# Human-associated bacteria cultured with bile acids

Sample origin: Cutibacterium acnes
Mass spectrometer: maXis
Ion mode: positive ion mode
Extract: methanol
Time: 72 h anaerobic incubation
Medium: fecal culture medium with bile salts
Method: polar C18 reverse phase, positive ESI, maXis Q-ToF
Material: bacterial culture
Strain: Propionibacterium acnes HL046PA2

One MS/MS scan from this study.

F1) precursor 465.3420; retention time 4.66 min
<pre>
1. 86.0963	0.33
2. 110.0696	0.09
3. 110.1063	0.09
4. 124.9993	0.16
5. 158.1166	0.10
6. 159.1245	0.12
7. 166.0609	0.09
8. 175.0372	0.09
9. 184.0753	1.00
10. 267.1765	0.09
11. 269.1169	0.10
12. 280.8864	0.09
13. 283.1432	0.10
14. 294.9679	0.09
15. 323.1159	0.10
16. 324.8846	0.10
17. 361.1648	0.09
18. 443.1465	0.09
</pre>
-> Small ions: 86.0963 C5H12N+. No confident formula. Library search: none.
